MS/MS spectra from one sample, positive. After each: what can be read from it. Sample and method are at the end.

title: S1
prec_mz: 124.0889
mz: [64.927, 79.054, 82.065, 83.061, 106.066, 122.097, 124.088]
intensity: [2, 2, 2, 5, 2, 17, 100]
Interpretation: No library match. Formula: undetermined. Small ions: 83.061 C4H7N2+, 79.054 C6H7+. It comes off at 20.7 min.

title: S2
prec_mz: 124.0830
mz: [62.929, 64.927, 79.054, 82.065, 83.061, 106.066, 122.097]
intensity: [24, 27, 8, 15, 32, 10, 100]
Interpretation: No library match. Formula: undetermined. It comes off at 22.2 min.

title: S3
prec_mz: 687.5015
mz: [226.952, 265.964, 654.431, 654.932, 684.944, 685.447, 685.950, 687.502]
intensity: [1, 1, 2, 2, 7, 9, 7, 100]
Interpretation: Reads as inorganic or metal-containing ion. It comes off at 22.2 min.

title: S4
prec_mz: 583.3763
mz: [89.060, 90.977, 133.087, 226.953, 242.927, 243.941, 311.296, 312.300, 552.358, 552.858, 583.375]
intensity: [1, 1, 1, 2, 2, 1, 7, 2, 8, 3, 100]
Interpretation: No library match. Formula: undetermined. Small ions: 133.087 C6H13O3+, 89.060 C4H9O2+. It comes off at 21.4 min.

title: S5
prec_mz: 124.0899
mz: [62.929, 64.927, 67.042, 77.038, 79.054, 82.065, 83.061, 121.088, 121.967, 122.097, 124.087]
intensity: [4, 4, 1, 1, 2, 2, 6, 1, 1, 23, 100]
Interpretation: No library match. Formula: undetermined. Small ions: 79.054 C6H7+. It comes off at 22.2 min.

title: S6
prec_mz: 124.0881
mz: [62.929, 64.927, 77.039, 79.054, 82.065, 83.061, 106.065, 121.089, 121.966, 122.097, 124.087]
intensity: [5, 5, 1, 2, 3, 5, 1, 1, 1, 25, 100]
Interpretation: Tentative composition C6H10N3+. It comes off at 22.3 min.

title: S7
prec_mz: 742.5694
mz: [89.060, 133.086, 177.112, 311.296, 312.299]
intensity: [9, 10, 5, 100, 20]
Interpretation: Tentatively CCCCCCCCCCCCCCCCCC(=O)OCCOCCOCCOCCOCCOCCOCCOCCOCCOCCO or a related isomer (C38H76O12, [M+NH4]+). It comes off at 21.1 min.
Structure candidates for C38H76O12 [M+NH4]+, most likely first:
- CCCCCCCCCCCCCCCCCC(=O)OCCOCCOCCOCCOCCOCCOCCOCCOCCOCCO: 0.69
- none of these: 0.31
Fragment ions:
- 89.060 C4H9O2+
- 133.086 C6H13O3+
- 177.112 C8H17O4+
- 311.296 C20H39O2+

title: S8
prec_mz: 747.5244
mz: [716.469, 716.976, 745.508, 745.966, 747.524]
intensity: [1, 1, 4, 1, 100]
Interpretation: Composition C38H76NaO12+; not identified further. This ion alone may not settle the call. It comes off at 21.0 min.

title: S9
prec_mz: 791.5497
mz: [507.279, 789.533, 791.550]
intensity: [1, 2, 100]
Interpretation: Composition C40H80NaO13+; not identified further. This ion alone may not settle the call. It comes off at 21.1 min.

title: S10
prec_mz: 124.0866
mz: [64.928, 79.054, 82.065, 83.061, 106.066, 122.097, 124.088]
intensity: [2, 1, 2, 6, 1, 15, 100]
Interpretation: Tentative composition C6H10N3+. It comes off at 20.8 min.

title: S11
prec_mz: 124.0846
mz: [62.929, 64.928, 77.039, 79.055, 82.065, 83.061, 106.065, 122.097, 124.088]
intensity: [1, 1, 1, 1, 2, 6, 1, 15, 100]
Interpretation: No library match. Formula: undetermined. It comes off at 21.5 min.

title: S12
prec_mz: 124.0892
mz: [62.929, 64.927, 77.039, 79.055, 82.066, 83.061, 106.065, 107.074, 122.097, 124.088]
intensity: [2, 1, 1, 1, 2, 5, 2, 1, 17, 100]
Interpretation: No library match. Formula: undetermined. Small ions: 83.061 C4H7N2+, 82.066 C5H8N+, 79.055 C6H7+. It comes off at 21.4 min.

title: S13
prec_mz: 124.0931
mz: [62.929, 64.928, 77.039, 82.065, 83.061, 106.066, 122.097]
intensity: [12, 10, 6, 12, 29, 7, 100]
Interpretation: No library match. Formula: undetermined. It comes off at 21.7 min.

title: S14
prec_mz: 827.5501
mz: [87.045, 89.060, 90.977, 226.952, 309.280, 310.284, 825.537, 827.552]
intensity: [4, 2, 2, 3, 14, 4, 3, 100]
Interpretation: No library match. Formula: undetermined. Small ions: 89.060 C4H9O2+, 87.045 C4H7O2+. It comes off at 20.3 min.

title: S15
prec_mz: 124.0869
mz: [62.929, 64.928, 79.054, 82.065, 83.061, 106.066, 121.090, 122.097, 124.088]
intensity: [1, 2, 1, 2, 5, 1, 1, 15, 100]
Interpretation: Tentative composition C6H10N3+. It comes off at 21.5 min.

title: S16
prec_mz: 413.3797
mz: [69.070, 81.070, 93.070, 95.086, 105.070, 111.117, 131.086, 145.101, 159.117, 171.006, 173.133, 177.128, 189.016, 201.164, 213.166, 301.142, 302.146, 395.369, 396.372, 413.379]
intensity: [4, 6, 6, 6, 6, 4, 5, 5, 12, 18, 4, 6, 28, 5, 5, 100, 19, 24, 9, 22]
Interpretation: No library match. Formula: undetermined. Neutral losses: H2O to 395.369. Small ions: 159.117 C12H15+, 131.086 C10H11+, 105.070 C8H9+, 95.086 C7H11+, 93.070 C7H9+, 81.070 C6H9+. It comes off at 20.8 min.

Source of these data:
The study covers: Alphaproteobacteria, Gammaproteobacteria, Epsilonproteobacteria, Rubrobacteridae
Instrument: maXis
Method: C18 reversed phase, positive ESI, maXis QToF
Extract: acetone extract of biomass
Material: bacterial cells
Dataset: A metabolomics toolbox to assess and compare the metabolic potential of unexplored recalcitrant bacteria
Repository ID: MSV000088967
